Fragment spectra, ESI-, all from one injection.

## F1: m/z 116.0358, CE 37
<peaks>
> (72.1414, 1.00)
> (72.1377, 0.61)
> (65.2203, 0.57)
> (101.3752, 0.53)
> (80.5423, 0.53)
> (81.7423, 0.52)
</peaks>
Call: Tentative composition C4H6NO3-. A better scan would help confirm this. Much of the strong signal is not assigned to this ion. The spectrum may be mixed. Retention 58.0 min.

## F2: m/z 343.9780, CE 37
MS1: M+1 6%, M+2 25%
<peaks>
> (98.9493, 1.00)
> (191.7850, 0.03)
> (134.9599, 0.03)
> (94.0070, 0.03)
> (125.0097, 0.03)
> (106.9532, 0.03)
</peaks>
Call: Reads as inorganic or metal-containing ion. Estimated probability 0.65. Retention 58.0 min.

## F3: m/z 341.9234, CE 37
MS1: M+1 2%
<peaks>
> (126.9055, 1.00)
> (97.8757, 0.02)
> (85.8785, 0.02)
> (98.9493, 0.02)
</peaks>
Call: Reads as inorganic or metal-containing ion. Estimated probability 0.65. Retention 58.1 min.

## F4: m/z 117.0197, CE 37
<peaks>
> (73.0298, 1.00) C3H5O2- loss of CO2
> (78.0029, 0.20)
</peaks>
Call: The ion is C4H5O4-. A better scan would help confirm this. Estimated probability 0.98. The spectrum may be mixed. Retention 58.1 min.

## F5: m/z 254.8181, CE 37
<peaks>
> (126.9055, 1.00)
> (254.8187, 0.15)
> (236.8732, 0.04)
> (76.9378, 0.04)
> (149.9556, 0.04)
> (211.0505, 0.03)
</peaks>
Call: Reads as inorganic or metal-containing ion. Estimated probability 0.65. Retention 58.1 min.

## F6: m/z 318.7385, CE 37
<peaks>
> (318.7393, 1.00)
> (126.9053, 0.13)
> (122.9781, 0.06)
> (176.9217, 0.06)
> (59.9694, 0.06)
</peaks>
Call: Reads as inorganic or metal-containing ion. Estimated probability 0.65. Retention 58.1 min.

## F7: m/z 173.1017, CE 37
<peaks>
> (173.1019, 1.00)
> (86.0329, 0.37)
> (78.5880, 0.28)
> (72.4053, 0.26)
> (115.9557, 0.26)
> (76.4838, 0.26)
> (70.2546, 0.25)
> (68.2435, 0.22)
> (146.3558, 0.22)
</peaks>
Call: The ion is C8H14NO3-. What was isolated is the M+1 isotope of that ion. Retention 58.1 min.

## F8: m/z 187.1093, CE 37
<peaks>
> (74.0249, 1.00) C2H4NO2-
> (101.0724, 0.45) C4H9N2O- loss of C4H6O2
> (59.0139, 0.35) C2H3O2-
> (91.5477, 0.33)
> (51.8205, 0.26)
> (98.2208, 0.26)
> (54.7523, 0.25)
</peaks>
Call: Likely formula C8H16N2O3 ([M-H]-, ion C8H15N2O3-). Likely class: Carboxylic acids and derivatives. Estimated probability 0.98. Retention 58.1 min.

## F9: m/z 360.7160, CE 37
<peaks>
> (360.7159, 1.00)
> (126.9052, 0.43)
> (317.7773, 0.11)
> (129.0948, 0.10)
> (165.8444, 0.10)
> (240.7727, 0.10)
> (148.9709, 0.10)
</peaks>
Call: Reads as inorganic or metal-containing ion. Estimated probability 0.65. Retention 58.1 min.

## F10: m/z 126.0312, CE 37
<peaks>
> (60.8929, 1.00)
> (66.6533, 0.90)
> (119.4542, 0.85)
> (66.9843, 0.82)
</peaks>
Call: Tentative composition C4H4N3O2-. A better scan would help confirm this. Much of the strong signal is not assigned to this ion. The spectrum may be mixed. Retention 58.2 min.

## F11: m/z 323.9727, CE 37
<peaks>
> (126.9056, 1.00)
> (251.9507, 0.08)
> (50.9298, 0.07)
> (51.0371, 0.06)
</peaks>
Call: Reads as inorganic or metal-containing ion. Estimated probability 0.65. Retention 58.2 min.

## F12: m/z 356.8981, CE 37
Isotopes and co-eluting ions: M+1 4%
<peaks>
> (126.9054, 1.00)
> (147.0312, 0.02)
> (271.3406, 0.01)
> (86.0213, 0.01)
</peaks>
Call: Reads as inorganic or metal-containing ion. Estimated probability 0.65. Retention 58.2 min.

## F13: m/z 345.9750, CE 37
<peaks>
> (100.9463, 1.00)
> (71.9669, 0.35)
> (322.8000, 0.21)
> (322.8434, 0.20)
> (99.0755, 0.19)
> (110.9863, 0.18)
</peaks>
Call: Reads as inorganic or metal-containing ion. Estimated probability 0.65. Retention 58.3 min.

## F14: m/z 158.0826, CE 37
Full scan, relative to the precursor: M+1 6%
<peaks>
> (72.0455, 1.00) C3H6NO- loss of C4H6O2
> (123.8698, 0.72)
> (64.7950, 0.72)
> (116.0719, 0.67) C5H10NO2- loss of C2H2O
</peaks>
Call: Likely formula C7H13NO3 ([M-H]-, ion C7H12NO3-). Estimated probability 0.90. Retention 58.3 min.

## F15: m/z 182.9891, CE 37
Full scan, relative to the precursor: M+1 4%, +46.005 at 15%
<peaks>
> (112.9858, 1.00) C2F3O2- loss of CHF3
> (68.9959, 0.72) CF3-
> (71.9881, 0.09)
> (117.8699, 0.04)
> (172.0694, 0.04)
</peaks>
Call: Tentative composition C3HF6O2-. Estimated probability 0.78. Retention 58.3 min.

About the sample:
Organism: Mus musculus
Instrument: Thermo Q Exactive Plus Orbitrap
Time: 60 min after glutamine
Material: primary hepatocytes
Genotype: wild type
Treatment: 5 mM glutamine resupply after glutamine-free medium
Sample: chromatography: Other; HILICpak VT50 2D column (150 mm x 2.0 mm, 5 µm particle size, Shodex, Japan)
Study: GLS2KO vs WT mouse hepatocytes
